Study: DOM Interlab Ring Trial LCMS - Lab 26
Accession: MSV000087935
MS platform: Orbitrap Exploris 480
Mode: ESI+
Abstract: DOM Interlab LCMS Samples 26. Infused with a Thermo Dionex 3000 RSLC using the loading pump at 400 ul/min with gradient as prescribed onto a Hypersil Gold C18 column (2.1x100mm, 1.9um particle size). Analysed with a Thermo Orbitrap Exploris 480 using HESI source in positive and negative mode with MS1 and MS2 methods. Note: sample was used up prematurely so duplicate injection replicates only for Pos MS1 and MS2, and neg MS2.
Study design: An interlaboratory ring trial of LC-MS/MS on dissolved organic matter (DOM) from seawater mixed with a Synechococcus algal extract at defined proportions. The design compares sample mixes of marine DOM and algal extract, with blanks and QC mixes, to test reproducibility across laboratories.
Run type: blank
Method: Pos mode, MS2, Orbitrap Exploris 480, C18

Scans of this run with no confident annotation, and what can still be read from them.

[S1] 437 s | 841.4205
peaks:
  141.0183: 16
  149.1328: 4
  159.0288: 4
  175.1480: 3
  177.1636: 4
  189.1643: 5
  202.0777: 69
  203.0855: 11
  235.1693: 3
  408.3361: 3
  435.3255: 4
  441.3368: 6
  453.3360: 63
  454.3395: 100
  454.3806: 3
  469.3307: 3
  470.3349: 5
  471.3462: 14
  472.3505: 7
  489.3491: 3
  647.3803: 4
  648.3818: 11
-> C42H65O17+; most likely C42H64O17 as [M+H]+. No structure assigned. Class: Prenol lipids. Estimated probability 0.94.
Peaks: 141.0183 C6H5O4+; 149.1328 C11H17+; 159.0288 C6H7O5+; 189.1643 C14H21+; 441.3368 C29H45O3+; 453.3360 C30H45O3+; 471.3462 C30H47O4+; 647.3803 C36H55O10+

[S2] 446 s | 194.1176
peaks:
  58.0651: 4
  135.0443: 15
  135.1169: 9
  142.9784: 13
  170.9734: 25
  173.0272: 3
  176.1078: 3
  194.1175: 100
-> C11H16NO2+; most likely C11H15NO2 as [M+H]+. No structure assigned.

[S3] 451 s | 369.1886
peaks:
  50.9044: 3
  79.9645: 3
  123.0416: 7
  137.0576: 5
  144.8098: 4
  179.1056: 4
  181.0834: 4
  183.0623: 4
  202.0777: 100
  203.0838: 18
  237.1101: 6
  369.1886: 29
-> Ion formula probably C17H30NaO7+.

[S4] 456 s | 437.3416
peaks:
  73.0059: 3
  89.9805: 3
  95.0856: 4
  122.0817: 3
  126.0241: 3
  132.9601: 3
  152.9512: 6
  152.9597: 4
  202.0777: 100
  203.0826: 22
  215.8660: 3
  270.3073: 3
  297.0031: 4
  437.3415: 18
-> Candidate ion formulas, none certain: C30H45O2+ (score 0.20, explains 34%).

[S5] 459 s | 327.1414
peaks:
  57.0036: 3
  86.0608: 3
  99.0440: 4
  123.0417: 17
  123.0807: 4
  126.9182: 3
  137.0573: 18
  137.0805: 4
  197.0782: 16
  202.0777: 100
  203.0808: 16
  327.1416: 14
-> Ion formula probably C14H24NaO7+. Much of the strong signal is not assigned to this ion.

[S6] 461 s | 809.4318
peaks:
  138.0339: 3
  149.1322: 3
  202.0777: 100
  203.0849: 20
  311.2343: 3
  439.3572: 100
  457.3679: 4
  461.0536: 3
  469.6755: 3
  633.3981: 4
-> [M+H]+ of C42H64O15; a weak lead is Oleanane -2H, +1O, 1COOH, O-HexA-HexA, CC1(C(=O)O)CCC2(C)CCC3(C)C(=CCC4C5(C)CCC(OC6OC(C(=O)O)C(O)C(O)C6OC6OC(C(=O)O)C(O)C(O)C6O)C(C)(C)C5CCC43C)C2C1 or something close to it. Estimated probability 0.54.
Ranked candidates for C42H64O15 [M+H]+: 0.20 CC1(CO)CCC2(C)CCC3(C)C(=CC(=O)C4C5(C)CCC(OC6OC(C(=O)O)C(O)C(O)C6OC6OC(C(=O)O)C(O)C(O)C6O)C(C)(C)C5CCC43C)C2C1; 0.04 Oleanane -2H, +1O, 1COOH, O-HexA-HexA, CC1(C(=O)O)CCC2(C)CCC3(C)C(=CCC4C5(C)CCC(OC6OC(C(=O)O)C(O)C(O)C6OC6OC(C(=O)O)C(O)C(O)C6O)C(C)(C)C5CCC43C)C2C1; 0.76 other
Peaks: 439.3572 C30H47O2+; 457.3679 C30H49O3+

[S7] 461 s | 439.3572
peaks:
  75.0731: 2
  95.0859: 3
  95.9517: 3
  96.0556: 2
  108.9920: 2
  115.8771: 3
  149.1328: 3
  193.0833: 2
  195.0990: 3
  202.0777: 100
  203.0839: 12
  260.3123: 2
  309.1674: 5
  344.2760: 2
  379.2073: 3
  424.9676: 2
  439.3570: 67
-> Candidate ion formulas, none certain: C30H47O2+ (score 0.53, explains 37%).

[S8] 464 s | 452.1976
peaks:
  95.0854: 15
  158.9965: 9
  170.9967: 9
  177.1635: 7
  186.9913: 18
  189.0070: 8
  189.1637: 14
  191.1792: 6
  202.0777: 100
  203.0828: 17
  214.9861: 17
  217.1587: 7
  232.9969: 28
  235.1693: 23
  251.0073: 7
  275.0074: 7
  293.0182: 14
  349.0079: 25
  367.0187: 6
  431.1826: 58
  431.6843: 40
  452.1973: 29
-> Low-mass fragments fit 95.0854 C7H11+.

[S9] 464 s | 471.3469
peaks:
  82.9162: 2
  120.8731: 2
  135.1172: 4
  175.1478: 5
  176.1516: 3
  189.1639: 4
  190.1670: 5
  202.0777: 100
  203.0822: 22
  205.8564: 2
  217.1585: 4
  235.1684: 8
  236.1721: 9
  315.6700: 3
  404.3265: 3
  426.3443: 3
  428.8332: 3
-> C30H47O4+; most likely C30H46O4 as [M+H]+. No structure assigned. Class: Prenol lipids. Estimated probability 0.85.
Ranked candidates for C30H46O4 [M+H]+: 0.26 enoxolone, CC1(C(=O)O)CCC2(C)CCC3(C)C(=CC(=O)C4C5(C)CCC(O)C(C)(C)C5CCC43C)C2C1; 0.74 other
Peaks: 175.1478 C13H19+; 235.1684 C15H23O2+

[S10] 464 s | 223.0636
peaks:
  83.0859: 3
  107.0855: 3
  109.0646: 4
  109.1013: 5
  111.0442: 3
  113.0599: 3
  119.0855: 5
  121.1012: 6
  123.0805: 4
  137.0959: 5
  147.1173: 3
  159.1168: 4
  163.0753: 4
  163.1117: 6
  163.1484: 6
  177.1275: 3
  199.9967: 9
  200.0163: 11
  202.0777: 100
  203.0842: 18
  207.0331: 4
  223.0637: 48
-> Not annotated.

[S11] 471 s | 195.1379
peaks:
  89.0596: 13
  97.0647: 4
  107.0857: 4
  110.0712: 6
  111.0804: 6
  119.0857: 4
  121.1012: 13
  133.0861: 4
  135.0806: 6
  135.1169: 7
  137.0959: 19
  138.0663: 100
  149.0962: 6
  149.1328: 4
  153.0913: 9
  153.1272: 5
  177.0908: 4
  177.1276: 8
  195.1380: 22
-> C12H19O2+; most likely C12H18O2 as [M+H]+. No structure assigned.

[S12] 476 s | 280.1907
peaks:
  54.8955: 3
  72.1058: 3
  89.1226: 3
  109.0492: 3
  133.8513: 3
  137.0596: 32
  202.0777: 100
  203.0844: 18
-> Ion formula probably C16H26NO3+. Another ion of the same compound would help confirm this. Much of the strong signal is not assigned to this ion.

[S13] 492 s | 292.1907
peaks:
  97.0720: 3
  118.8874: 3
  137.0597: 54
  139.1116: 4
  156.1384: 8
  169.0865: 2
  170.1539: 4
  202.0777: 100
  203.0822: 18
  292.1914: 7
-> Low-mass fragments fit 156.1384 C9H18NO+, 137.0597 C8H9O2+.

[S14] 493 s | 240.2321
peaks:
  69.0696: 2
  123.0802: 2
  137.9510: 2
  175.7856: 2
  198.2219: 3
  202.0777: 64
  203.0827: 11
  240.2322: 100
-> Ion formula probably C15H30NO+. Possibly formed in the source.

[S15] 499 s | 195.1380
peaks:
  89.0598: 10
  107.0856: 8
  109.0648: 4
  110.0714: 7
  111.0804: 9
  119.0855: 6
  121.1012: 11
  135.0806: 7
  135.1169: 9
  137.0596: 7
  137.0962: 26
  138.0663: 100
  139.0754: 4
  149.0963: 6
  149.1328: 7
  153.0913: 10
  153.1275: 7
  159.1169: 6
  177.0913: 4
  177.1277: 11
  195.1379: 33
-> C12H19O2+; most likely C12H18O2 as [M+H]+. No structure assigned.
